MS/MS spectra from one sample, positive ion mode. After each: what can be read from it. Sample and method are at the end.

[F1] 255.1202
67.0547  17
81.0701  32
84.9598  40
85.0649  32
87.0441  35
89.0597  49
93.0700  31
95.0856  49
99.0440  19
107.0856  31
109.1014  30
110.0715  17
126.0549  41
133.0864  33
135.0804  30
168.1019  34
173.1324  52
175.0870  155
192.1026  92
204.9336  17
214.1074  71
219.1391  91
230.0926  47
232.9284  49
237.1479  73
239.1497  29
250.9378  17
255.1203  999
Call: Composition C11H20NaO5+; not identified further. Another ion of the same compound would help confirm this. It comes off at 2.7 min.

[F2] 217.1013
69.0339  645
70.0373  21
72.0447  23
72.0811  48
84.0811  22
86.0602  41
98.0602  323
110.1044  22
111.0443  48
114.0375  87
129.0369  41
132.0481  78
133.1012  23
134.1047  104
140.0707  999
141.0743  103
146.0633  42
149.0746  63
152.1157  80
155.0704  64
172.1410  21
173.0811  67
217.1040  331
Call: Ion C9H17N2O2S+, likely [M+H]+ of C9H16N2O2S; structure open. Likely class: Carboxylic acids and derivatives. It comes off at 2.7 min.
Peak formulas, by exact mass: 149.0746 C5H13N2OS+ loss of C4H4O; 146.0633 C6H12NOS+ loss of C3H5NO; 140.0707 C7H10NO2+ loss of C2H7NS; 132.0481 C5H10NOS+ loss of C4H7NO; 129.0369 C6H9OS+ loss of C3H8N2O; 114.0375 C5H8NS+ loss of C4H9NO2; 111.0443 C6H7O2+ loss of C3H10N2S; 98.0602 C5H8NO+ loss of C4H9NOS; 86.0602 C4H8NO+ loss of C5H9NOS; 72.0811 C4H10N+ loss of C5H7NO2S; 69.0339 C4H5O+ loss of C5H12N2OS

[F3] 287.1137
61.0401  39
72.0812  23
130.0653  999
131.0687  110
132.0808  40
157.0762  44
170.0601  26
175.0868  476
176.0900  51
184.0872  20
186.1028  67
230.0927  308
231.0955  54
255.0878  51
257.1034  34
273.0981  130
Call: Tentative composition C14H15N4O3+. It comes off at 2.7 min.
Peak formulas, by exact mass: 273.0981 C13H13N4O3+ loss of CH2; 255.0878 C13H11N4O2+ loss of CH4O; 230.0927 C12H12N3O2+ loss of C2H3NO; 186.1028 C11H12N3+ loss of C3H3NO3; 175.0868 C10H11N2O+ loss of C4H4N2O2; 157.0762 C10H9N2+ loss of C4H6N2O3; 132.0808 C9H10N+ loss of C5H5N3O3; 130.0653 C9H8N+ loss of C5H7N3O3

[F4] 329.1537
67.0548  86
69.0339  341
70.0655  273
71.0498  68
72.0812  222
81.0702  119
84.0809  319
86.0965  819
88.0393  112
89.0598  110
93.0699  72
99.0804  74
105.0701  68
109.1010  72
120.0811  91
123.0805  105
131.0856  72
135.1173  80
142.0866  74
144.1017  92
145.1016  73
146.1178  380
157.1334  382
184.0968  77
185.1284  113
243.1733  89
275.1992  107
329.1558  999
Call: Tentative composition C15H25N2O4S+. It comes off at 2.7 min.
Peak formulas, by exact mass: 329.1558 precursor; 185.1284 C9H17N2O2+ loss of C6H8O2S; 184.0968 C9H14NO3+ loss of C6H11NOS; 157.1334 C8H17N2O+ loss of C7H8O3S; 146.1178 C7H16NO2+ loss of C8H9NO2S; 145.1016 C11H13+ loss of C4H12N2O4S; 144.1017 C7H14NO2+ loss of C8H11NO2S; 142.0866 C7H12NO2+ loss of C8H13NO2S; 135.1173 C10H15+ loss of C5H10N2O4S; 131.0856 C10H11+ loss of C5H14N2O4S; 123.0805 C8H11O+; 120.0811 C8H10N+; 109.1010 C8H13+; 105.0701 C8H9+; 99.0804 C6H11O+; 93.0699 C7H9+; 88.0393 C3H6NO2+; 86.0965 C5H12N+; 84.0809 C5H10N+; 81.0702 C6H9+; 72.0812 C4H10N+; 71.0498 C4H7O+; 70.0655 C4H8N+; 69.0339 C4H5O+; 67.0548 C5H7+

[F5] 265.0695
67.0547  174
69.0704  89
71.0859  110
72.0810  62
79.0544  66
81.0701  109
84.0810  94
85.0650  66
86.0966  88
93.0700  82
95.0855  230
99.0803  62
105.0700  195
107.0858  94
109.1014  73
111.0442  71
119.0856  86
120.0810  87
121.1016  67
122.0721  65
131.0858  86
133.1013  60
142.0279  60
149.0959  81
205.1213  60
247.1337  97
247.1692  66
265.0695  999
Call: Fragments with one fitting formula: 131.0858 C10H11+, 119.0856 C9H11+, 109.1014 C8H13+, 107.0858 C8H11+, 105.0700 C8H9+, 95.0855 C7H11+, 93.0700 C7H9+, 86.0966 C5H12N+, 84.0810 C5H10N+, 81.0701 C6H9+, 79.0544 C6H7+, 72.0810 C4H10N+, 71.0859 C5H11+, 69.0704 C5H9+, 67.0547 C5H7+. Possible markers: 86.0966 (leucine or isoleucine immonium), 84.0810 (lysine or pipecolate immonium). It comes off at 2.7 min.

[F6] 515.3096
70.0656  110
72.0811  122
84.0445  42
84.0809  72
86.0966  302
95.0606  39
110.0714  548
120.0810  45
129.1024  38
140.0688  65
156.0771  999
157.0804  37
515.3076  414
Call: Fragments with one fitting formula: 86.0966 C5H12N+, 84.0809 C5H10N+, 72.0811 C4H10N+, 70.0656 C4H8N+. Possible markers: 86.0966 (leucine or isoleucine immonium). It comes off at 2.8 min.

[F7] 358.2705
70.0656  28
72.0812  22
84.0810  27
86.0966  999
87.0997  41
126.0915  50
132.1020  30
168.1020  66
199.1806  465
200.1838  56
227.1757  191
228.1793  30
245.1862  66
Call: Ion C18H36N3O4+, likely [M+H]+ of C18H35N3O4; structure open. It comes off at 2.8 min.
Peak formulas, by exact mass: 245.1862 C12H25N2O3+ loss of C6H11NO; 227.1757 C12H23N2O2+ loss of C6H13NO2; 199.1806 C11H23N2O+ loss of C7H13NO3; 168.1020 C9H14NO2+ loss of C9H22N2O2; 126.0915 C7H12NO+; 86.0966 C5H12N+
Candidates for C18H35N3O4 [M+H]+, with the chance of each: Leu-leu-leu, CC(C)CC(N)C(=O)NC(CC(C)C)C(=O)NC(CC(C)C)C(=O)O 0.15; Ile-Ile-Ile, CCC(C)C(N)C(=O)NC(C(=O)NC(C(=O)O)C(C)CC)C(C)CC 0.04; other 0.81

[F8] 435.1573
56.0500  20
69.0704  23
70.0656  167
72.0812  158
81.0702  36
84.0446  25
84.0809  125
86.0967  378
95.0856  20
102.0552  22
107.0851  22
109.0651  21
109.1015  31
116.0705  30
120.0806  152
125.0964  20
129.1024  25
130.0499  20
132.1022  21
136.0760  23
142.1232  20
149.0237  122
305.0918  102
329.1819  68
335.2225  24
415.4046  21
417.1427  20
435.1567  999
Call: Candidate ion formulas, none certain: C21H27N2O6S+ (94% of fragment height). Fragments with one fitting formula: 142.1232 C8H16NO+, 130.0499 C5H8NO3+, 120.0806 C8H10N+, 116.0705 C5H10NO2+, 109.1015 C8H13+, 107.0851 C8H11+, 102.0552 C4H8NO2+, 95.0856 C7H11+, 86.0967 C5H12N+, 84.0809 C5H10N+, 84.0446 C4H6NO+, 81.0702 C6H9+, 72.0812 C4H10N+, 70.0656 C4H8N+, 69.0704 C5H9+, 56.0500 C3H6N+. Possible markers: 120.0806 (phenylalanine immonium), 86.0967 (leucine or isoleucine immonium), 84.0809 (lysine or pipecolate immonium). It comes off at 2.8 min.

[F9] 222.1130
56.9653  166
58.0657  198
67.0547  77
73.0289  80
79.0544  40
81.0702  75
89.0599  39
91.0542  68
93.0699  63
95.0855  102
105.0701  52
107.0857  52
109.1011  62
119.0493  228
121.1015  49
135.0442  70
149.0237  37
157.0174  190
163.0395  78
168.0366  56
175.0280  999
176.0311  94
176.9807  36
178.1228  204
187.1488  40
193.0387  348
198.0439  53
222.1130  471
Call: Tentative composition C12H16NO3+. Some main peaks are unassigned, so the spectrum may be mixed. It comes off at 2.8 min.

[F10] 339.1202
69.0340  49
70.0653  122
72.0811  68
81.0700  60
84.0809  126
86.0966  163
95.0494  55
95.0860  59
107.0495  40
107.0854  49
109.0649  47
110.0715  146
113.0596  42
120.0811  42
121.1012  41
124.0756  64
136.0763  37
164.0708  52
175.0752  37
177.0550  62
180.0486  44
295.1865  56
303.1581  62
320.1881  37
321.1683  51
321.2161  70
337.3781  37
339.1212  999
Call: Fragments with one fitting formula: 136.0763 C8H10NO+, 121.1012 C9H13+, 120.0811 C8H10N+, 107.0854 C8H11+, 95.0860 C7H11+, 86.0966 C5H12N+, 84.0809 C5H10N+, 81.0700 C6H9+, 72.0811 C4H10N+, 70.0653 C4H8N+, 69.0340 C4H5O+. Possible markers: 136.0763 (tyrosine immonium), 120.0811 (phenylalanine immonium), 86.0966 (leucine or isoleucine immonium). It comes off at 2.8 min.

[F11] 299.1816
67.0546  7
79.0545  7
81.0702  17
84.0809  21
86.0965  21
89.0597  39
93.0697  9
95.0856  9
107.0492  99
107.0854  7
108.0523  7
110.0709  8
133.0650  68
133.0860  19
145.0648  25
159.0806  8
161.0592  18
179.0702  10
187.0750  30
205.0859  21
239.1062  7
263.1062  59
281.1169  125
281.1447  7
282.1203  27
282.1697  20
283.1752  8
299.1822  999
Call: Fragments with one fitting formula: 110.0709 C5H8N3+, 107.0854 C8H11+, 95.0856 C7H11+, 93.0697 C7H9+, 89.0597 C4H9O2+, 86.0965 C5H12N+, 84.0809 C5H10N+, 81.0702 C6H9+, 79.0545 C6H7+, 67.0546 C5H7+. Possible markers: 89.0597 (polyethylene glycol unit), 86.0965 (leucine or isoleucine immonium), 84.0809 (lysine or pipecolate immonium). It comes off at 2.8 min.

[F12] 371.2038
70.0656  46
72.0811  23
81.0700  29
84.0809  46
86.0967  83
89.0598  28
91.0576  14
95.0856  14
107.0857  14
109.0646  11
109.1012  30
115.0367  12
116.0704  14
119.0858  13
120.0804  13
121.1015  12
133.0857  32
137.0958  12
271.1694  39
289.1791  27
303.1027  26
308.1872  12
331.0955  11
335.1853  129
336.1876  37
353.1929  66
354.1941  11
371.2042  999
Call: Neutral losses: H2O to 353.1929. Fragments with one fitting formula: 121.1015 C9H13+, 120.0804 C8H10N+, 119.0858 C9H11+, 116.0704 C5H10NO2+, 109.1012 C8H13+, 107.0857 C8H11+, 95.0856 C7H11+, 89.0598 C4H9O2+, 86.0967 C5H12N+, 84.0809 C5H10N+, 81.0700 C6H9+, 72.0811 C4H10N+, 70.0656 C4H8N+. Possible markers: 89.0598 (polyethylene glycol unit), 86.0967 (leucine or isoleucine immonium), 84.0809 (lysine or pipecolate immonium). It comes off at 2.8 min.

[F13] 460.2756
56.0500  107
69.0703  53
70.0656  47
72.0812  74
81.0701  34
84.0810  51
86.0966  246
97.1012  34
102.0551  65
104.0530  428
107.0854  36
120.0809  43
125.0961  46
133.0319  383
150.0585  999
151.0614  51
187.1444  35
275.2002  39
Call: Ion C23H42NO6S+, likely [M+H]+ of C23H41NO6S; structure open. Likely class: Carboxylic acids and derivatives. It comes off at 2.8 min.
Peak formulas, by exact mass: 150.0585 C5H12NO2S+; 133.0319 C5H9O2S+; 125.0961 C8H13O+; 120.0809 C8H10N+; 104.0530 C4H10NS+; 102.0551 C4H8NO2+; 86.0966 C5H12N+; 84.0810 C5H10N+; 72.0812 C4H10N+; 70.0656 C4H8N+; 69.0703 C5H9+; 56.0500 C3H6N+

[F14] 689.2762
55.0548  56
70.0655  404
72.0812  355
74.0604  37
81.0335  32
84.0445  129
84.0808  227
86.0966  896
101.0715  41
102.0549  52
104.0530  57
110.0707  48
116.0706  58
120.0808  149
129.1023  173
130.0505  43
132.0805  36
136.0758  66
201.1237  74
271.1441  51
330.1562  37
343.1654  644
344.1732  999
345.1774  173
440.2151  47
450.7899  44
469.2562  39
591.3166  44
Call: Candidate ion formulas, none certain: C30H45N2O16+ (92% of fragment height). Fragments with one fitting formula: 120.0808 C8H10N+, 116.0706 C5H10NO2+, 102.0549 C4H8NO2+, 86.0966 C5H12N+, 84.0808 C5H10N+, 84.0445 C4H6NO+, 72.0812 C4H10N+, 70.0655 C4H8N+, 55.0548 C4H7+. Possible markers: 86.0966 (leucine or isoleucine immonium), 84.0808 (lysine or pipecolate immonium), 70.0655 (proline immonium). It comes off at 2.8 min.

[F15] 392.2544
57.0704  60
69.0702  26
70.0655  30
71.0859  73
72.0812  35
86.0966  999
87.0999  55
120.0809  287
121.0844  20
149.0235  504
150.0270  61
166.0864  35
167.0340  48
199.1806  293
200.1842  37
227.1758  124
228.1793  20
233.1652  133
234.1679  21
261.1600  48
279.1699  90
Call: [M+H]+ of C21H33N3O4; a weak lead is Leu-Leu-Phe, CC(C)CC(N)C(=O)NC(CC(C)C)C(=O)NC(Cc1ccccc1)C(=O)O or something close to it. Likely class: Polypeptides. It comes off at 2.8 min.
Peak formulas, by exact mass: 279.1699 C15H23N2O3+ loss of C6H11NO; 261.1600 C15H21N2O2+ loss of C6H13NO2; 233.1652 C14H21N2O+ loss of C7H13NO3; 227.1758 C12H23N2O2+ loss of C9H11NO2; 199.1806 C11H23N2O+ loss of C10H11NO3; 167.0340 C8H7O4+; 149.0235 C8H5O3+; 120.0809 C8H10N+; 86.0966 C5H12N+; 71.0859 C5H11+; 57.0704 C4H9+
Candidates for C21H33N3O4 [M+H]+, with the chance of each: Leu-Leu-Phe, CC(C)CC(N)C(=O)NC(CC(C)C)C(=O)NC(Cc1ccccc1)C(=O)O 0.23; Leu-Ile-Phe, CCC(C)C(NC(=O)C(N)CC(C)C)C(=O)NC(Cc1ccccc1)C(=O)O 0.10; Ile-Leu-Phe, CCC(C)C(N)C(=O)NC(CC(C)C)C(=O)NC(Cc1ccccc1)C(=O)O 0.06; Ile-Ile-Phe, CCC(C)C(N)C(=O)NC(C(=O)NC(Cc1ccccc1)C(=O)O)C(C)CC 0.06; other 0.55

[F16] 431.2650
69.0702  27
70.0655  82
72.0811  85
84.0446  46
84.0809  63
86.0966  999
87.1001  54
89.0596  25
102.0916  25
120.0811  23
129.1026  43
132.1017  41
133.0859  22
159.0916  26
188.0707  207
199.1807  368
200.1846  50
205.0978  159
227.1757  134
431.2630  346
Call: Ion C23H35N4O4+, likely [M+H]+ of C23H34N4O4; structure open. Likely class: Polypeptides. It comes off at 2.8 min.
Peak formulas, by exact mass: 431.2630 precursor; 227.1757 C12H23N2O2+; 205.0978 C11H13N2O2+; 199.1807 C11H23N2O+; 188.0707 C11H10NO2+; 132.1017 C6H14NO2+; 129.1026 C6H13N2O+; 86.0966 C5H12N+; 84.0809 C5H10N+; 84.0446 C4H6NO+; 72.0811 C4H10N+; 70.0655 C4H8N+
Candidates for C23H34N4O4 [M+H]+, with the chance of each: CC(C)CC(N)C(=O)NC(CC(C)C)C(=O)NC(Cc1c[nH]c2ccccc12)C(=O)O 0.17; CCC(C)C(N)C(=O)NC(CC(C)C)C(=O)NC(Cc1c[nH]c2ccccc12)C(=O)O 0.12; CCC(C)C(NC(=O)C(N)CC(C)C)C(=O)NC(Cc1c[nH]c2ccccc12)C(=O)O 0.10; CCC(C)C(N)C(=O)NC(C(=O)NC(Cc1c[nH]c2ccccc12)C(=O)O)C(C)CC 0.08; other 0.53

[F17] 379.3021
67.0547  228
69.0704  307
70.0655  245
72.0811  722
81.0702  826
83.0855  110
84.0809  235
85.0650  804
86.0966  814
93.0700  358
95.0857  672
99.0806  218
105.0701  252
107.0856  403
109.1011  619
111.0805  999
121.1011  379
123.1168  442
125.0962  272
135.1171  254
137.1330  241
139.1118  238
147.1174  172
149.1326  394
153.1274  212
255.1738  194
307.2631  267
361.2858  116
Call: Fragments with one fitting formula: 149.1326 C11H17+, 147.1174 C11H15+, 137.1330 C10H17+, 135.1171 C10H15+, 123.1168 C9H15+, 121.1011 C9H13+, 109.1011 C8H13+, 107.0856 C8H11+, 105.0701 C8H9+, 95.0857 C7H11+, 93.0700 C7H9+, 86.0966 C5H12N+, 84.0809 C5H10N+, 83.0855 C6H11+, 81.0702 C6H9+, 72.0811 C4H10N+, 70.0655 C4H8N+, 69.0704 C5H9+, 67.0547 C5H7+. Possible markers: 86.0966 (leucine or isoleucine immonium), 84.0809 (lysine or pipecolate immonium), 70.0655 (proline immonium). It comes off at 2.8 min.

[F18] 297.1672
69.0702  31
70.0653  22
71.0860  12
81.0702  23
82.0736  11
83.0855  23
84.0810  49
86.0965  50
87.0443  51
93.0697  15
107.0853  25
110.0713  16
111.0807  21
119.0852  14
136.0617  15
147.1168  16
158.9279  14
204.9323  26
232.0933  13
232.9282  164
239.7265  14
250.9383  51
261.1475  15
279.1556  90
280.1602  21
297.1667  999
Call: Neutral losses: H2O to 279.1556. Fragments with one fitting formula: 147.1168 C11H15+, 119.0852 C9H11+, 107.0853 C8H11+, 93.0697 C7H9+, 87.0443 C4H7O2+, 86.0965 C5H12N+, 84.0810 C5H10N+, 83.0855 C6H11+, 81.0702 C6H9+, 71.0860 C5H11+, 70.0653 C4H8N+, 69.0702 C5H9+. Possible markers: 86.0965 (leucine or isoleucine immonium), 84.0810 (lysine or pipecolate immonium). It comes off at 2.8 min.

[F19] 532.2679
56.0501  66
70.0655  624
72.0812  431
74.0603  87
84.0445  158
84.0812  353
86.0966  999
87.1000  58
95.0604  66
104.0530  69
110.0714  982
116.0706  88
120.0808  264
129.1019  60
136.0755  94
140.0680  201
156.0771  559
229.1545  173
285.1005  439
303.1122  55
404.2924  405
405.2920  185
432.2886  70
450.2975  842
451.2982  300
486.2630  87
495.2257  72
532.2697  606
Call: Candidate ion formulas, none certain: C28H39KN5O3+ (94% of fragment height). If right, neutral C28H39N5O3, [M+K]+. Under C28H39KN5O3+: assigned ions: 486.2630 C27H37KN5O+, 405.2920 C27H37N2O+, 285.1005 C14H18KN2O2+, 229.1545 C11H21N2O3+, 156.0771 C6H10N3O2+, 136.0755 C8H10NO+, 129.1019 C6H13N2O+, 120.0808 C8H10N+, 116.0706 C5H10NO2+, 110.0714 C5H8N3+, 95.0604 C5H7N2+, 86.0966 C5H12N+, 84.0812 C5H10N+, 84.0445 C4H6NO+, 74.0603 C3H8NO+, 72.0812 C4H10N+, 70.0655 C4H8N+, 56.0501 C3H6N+. It comes off at 2.9 min.

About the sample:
Source: Mus musculus
Mass spectrometer: Q Exactive
Sample: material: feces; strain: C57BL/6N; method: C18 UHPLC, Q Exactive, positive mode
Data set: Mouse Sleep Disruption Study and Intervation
Keywords: Sleep Disruption
